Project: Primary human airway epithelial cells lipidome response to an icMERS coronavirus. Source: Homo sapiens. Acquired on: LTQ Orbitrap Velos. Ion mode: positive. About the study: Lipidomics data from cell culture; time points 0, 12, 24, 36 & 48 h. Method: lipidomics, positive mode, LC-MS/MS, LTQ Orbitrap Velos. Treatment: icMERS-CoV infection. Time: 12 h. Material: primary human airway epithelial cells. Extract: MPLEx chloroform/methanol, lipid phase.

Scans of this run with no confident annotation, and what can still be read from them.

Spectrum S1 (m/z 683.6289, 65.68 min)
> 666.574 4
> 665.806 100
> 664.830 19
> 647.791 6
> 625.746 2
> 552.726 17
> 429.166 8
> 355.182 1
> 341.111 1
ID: Reads as inorganic or metal-containing ion. (p = 0.65)

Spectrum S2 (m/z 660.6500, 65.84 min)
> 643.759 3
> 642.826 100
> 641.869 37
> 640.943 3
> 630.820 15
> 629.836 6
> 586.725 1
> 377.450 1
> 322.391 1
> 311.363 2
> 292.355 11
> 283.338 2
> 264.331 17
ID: Reads as inorganic or metal-containing ion. (p = 0.65)

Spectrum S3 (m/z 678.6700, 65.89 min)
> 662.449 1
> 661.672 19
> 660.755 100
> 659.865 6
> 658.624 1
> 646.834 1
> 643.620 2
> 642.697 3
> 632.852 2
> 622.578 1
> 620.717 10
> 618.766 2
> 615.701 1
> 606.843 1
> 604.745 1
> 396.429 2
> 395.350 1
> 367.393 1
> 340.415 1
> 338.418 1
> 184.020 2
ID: Reads as inorganic or metal-containing ion. (p = 0.65)

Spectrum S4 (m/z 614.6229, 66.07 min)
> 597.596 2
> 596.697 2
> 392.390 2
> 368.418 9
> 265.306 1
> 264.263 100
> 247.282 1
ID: Tentative composition C42H80NO+. Much of the strong signal is not assigned to this ion.

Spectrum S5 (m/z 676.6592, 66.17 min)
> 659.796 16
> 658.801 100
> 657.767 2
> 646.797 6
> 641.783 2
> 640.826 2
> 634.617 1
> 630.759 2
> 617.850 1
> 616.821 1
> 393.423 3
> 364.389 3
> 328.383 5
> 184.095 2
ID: Composition C44H86NO3+; not identified further. This scan alone may not settle the call. Much of the strong signal is not assigned to this ion.

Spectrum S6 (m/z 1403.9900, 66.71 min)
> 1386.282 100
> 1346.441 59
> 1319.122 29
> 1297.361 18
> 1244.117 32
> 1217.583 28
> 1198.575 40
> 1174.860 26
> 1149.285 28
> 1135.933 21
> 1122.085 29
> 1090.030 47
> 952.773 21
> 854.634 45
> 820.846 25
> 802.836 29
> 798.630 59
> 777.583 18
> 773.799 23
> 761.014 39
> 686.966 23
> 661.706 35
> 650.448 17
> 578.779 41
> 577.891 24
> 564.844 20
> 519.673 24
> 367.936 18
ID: Tentative composition C75H146NaO17P2+. Much of the strong signal is not assigned to this ion.

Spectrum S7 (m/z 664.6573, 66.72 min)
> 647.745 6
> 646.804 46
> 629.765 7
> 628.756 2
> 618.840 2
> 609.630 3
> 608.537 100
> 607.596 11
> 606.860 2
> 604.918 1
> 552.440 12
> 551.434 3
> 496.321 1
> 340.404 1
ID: Reads as inorganic or metal-containing ion. (p = 0.65)

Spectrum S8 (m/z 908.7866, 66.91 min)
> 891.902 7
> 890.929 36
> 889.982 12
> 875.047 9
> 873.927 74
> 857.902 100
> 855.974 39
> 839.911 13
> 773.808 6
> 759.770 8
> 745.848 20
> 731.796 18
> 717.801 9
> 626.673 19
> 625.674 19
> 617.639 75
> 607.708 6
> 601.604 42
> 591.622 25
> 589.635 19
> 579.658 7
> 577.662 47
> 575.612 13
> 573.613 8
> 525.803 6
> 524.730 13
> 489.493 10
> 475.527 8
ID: Tentative composition C55H106NO8+. This scan alone may not settle the call. Much of the strong signal is not assigned to this ion.

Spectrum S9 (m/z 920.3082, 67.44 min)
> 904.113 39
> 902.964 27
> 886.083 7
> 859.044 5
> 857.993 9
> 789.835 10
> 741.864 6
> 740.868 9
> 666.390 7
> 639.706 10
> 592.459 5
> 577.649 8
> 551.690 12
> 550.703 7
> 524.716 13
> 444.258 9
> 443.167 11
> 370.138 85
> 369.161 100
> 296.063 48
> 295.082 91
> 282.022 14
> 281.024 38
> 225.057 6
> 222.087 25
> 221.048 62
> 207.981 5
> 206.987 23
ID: Reads as siloxane background ion. This scan alone may not settle the call. (p = 0.93)

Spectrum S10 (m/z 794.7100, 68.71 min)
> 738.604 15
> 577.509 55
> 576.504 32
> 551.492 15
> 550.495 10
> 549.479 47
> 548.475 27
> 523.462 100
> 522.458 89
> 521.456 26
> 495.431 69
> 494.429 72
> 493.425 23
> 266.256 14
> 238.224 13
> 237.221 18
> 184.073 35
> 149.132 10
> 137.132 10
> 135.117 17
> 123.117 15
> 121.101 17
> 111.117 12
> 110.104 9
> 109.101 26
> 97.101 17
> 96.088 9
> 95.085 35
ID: By mass alone: 149.132 C11H17+, 137.132 C10H17+, 135.117 C10H15+, 123.117 C9H15+, 121.101 C9H13+, 111.117 C8H15+, 109.101 C8H13+, 97.101 C7H13+, 95.085 C7H11+.

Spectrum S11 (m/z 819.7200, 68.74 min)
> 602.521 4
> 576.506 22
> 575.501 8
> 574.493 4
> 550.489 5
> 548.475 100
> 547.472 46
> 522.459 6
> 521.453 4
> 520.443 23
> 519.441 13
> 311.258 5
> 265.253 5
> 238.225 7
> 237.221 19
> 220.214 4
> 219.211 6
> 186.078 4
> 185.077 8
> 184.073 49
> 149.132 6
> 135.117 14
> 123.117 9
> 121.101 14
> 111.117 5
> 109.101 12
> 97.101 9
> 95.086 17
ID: By mass alone: 149.132 C11H17+, 135.117 C10H15+, 123.117 C9H15+, 121.101 C9H13+, 109.101 C8H13+, 97.101 C7H13+, 95.086 C7H11+.

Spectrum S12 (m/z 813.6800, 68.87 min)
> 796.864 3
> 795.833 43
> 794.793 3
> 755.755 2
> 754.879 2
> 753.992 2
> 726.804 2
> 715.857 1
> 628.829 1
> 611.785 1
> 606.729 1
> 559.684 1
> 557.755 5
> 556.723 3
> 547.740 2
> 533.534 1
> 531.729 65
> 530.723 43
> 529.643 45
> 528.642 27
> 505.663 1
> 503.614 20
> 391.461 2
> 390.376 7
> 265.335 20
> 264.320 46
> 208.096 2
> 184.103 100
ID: Composition C47H94N2O6P+; not identified further. This scan alone may not settle the call.

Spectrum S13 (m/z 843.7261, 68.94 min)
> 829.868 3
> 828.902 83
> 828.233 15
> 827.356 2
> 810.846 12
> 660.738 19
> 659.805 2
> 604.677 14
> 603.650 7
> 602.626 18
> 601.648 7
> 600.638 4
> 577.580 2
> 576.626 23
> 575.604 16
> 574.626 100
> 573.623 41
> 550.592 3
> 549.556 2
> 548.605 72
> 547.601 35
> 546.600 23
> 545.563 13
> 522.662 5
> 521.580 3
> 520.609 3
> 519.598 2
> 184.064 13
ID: Tentative composition C53H96NO6+. The selected precursor is its M+1 isotope peak.

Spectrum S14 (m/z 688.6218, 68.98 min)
> 670.698 23
> 582.562 11 C40H72NO+
> 569.903 11
> 552.594 9
> 541.237 10
> 417.369 9
> 387.330 11
> 319.225 16
> 292.300 17 C20H38N+
> 286.686 11
> 274.996 10
> 267.268 25 C18H35O+
> 264.262 10
> 254.285 11 C17H36N+
> 207.179 11
> 183.137 11 C11H19O2+
> 151.148 31 C11H19+
> 149.132 14 C11H17+
> 137.132 54 C10H17+
> 125.132 19 C9H17+
> 123.117 100 C9H15+
> 121.101 14 C9H13+
> 113.060 11 C6H9O2+
> 111.117 51 C8H15+
> 109.101 94 C8H13+
> 105.070 14 C8H9+
> 97.101 85 C7H13+
> 95.085 71 C7H11+
ID: Tentative composition C44H82NO4+. (p = 0.51)

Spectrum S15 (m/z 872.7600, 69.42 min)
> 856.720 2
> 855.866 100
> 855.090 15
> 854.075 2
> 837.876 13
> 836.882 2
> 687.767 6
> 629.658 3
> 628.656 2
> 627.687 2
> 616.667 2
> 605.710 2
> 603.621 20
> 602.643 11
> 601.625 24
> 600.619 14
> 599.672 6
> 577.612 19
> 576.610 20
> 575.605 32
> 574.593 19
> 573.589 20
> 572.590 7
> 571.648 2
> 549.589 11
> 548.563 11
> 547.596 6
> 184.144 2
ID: Tentative composition C55H100NO6+. The selected precursor is its M+2 isotope peak.

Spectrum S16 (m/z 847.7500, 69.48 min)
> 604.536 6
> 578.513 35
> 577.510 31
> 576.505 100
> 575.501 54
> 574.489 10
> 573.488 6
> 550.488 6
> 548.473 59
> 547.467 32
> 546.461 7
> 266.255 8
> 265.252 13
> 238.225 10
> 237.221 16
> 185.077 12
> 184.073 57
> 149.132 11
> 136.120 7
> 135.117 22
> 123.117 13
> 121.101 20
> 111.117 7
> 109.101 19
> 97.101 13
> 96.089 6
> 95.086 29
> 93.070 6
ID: By mass alone: 149.132 C11H17+, 135.117 C10H15+, 123.117 C9H15+, 121.101 C9H13+, 111.117 C8H15+, 109.101 C8H13+, 97.101 C7H13+, 95.086 C7H11+, 93.070 C7H9+.

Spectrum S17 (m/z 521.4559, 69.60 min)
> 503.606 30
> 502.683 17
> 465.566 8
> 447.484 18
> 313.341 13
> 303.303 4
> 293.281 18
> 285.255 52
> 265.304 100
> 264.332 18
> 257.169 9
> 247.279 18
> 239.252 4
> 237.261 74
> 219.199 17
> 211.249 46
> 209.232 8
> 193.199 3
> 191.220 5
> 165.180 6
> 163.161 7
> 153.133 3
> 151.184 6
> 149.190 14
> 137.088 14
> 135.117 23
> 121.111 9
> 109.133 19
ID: Composition C33H61O4+; not identified further. This scan alone may not settle the call.

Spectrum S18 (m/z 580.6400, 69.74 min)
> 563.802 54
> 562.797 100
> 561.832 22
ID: Reads as inorganic or metal-containing ion. (p = 0.80)

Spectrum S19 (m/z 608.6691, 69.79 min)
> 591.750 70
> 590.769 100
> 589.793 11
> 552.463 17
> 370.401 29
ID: Tentative composition C41H86NO+.
